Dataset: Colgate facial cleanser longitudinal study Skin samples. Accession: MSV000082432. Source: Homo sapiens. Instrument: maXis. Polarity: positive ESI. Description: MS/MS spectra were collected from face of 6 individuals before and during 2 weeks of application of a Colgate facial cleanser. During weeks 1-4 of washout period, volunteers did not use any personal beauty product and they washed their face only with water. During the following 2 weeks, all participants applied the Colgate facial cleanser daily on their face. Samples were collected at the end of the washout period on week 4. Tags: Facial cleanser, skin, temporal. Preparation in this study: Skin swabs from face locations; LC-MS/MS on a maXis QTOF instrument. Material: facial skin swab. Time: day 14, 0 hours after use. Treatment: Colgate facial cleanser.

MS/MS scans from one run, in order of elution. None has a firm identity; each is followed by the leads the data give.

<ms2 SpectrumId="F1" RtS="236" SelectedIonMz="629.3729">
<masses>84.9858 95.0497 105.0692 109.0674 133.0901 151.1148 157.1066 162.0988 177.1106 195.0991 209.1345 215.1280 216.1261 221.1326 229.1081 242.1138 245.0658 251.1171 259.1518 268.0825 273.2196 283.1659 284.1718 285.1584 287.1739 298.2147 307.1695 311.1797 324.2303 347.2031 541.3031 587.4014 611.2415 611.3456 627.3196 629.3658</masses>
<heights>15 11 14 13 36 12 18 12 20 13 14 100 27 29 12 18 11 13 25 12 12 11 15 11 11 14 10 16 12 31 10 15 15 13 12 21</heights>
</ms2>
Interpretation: Tentative composition C29H57O14+. This ion alone may not settle the call. Estimated probability 0.68.
Peak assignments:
- 629.3658: precursor
- 541.3031: C28H45O10+ (CH12O4 lost)
- 347.2031: C17H31O7+
- 311.1797: C24H23+
- 307.1695: C21H23O2+
- 273.2196: C19H29O+
- 259.1518: C13H23O5+
- 245.0658: C10H13O7+
- 229.1081: C11H17O5+
- 221.1326: C17H17+
- 215.1280: C11H19O4+
- 177.1106: C8H17O4+
- 105.0692: C8H9+
- 95.0497: C6H7O+

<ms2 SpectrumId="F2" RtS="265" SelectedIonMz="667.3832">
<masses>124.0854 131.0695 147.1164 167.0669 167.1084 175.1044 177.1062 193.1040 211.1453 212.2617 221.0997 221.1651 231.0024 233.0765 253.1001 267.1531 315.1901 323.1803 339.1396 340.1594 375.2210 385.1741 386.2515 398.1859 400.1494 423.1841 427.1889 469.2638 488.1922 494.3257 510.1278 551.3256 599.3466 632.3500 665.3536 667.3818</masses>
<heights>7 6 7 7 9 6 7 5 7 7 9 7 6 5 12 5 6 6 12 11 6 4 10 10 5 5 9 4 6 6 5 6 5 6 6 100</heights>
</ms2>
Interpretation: Precursor loses H2O + NH3 to 632.3500. Low-mass fragments fit 147.1164 C11H15+. No formula scored well. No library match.

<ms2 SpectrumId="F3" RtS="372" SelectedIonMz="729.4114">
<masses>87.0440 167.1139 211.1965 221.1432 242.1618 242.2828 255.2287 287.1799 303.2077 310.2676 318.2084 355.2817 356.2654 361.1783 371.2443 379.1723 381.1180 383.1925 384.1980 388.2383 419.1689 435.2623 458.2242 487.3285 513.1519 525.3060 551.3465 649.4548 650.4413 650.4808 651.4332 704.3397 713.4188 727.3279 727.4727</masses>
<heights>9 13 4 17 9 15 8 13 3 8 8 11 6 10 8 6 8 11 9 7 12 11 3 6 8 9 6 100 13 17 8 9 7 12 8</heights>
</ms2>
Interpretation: Precursor loses SO3 to 649.4548. Low-mass fragments fit 87.0440 C4H7O2+. No formula scored well. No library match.

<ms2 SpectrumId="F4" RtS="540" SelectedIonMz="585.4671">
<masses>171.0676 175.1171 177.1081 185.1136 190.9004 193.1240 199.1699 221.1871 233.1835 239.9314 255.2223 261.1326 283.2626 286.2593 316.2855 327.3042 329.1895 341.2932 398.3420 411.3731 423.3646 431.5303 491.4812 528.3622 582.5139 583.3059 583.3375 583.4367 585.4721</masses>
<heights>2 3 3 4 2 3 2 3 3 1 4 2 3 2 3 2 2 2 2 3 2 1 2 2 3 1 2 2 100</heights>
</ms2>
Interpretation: Composition C32H66NaO7+; not identified further. This ion alone may not settle the call.
